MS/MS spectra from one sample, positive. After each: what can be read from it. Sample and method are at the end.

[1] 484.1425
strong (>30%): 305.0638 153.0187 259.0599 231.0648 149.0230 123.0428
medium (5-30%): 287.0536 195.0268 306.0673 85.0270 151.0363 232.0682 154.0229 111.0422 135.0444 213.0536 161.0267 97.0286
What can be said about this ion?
Main product ions: 305.0638 C15H13O7+, 259.0599 C14H11O5+, 231.0648 C13H11O4+, 153.0187 C7H5O4+, 149.0230 C8H5O3+, 123.0428 C7H7O2+. [M+NH4]+ of C21H22O12; probably O=C1c2c(O)cc(O)cc2OC(c2ccc(O)c(OC3OC(CO)C(O)C(O)C3O)c2)C1O or a near isomer. Class: Flavonoids. Confidence 0.77. RT = 2.1 min

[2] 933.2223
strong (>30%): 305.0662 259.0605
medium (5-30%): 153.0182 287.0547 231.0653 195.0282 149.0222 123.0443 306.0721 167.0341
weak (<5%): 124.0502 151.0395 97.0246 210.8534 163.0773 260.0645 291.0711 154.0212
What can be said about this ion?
Tentative composition C42H45O24+. Another ion of the same compound would help confirm this. Confidence 0.73. RT = 2.1 min

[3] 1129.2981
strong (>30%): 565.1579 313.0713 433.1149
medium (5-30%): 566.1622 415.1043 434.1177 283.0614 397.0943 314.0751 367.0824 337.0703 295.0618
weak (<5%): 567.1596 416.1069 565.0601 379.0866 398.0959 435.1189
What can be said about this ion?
Ion formula C52H57O28+; adduct and structure open. RT = 2.0 min

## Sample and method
MS platform: Maxis II HD Bruker q-TOF
Preparation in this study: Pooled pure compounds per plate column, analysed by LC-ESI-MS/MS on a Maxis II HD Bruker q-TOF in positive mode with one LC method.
Material: (3S,6Z)-3-methyl-6-[[2-(2-methylbut-3-en-2-yl)-1H-indol-3-yl]methylidene]piperazine-2,5-dione
Run type: standard
Data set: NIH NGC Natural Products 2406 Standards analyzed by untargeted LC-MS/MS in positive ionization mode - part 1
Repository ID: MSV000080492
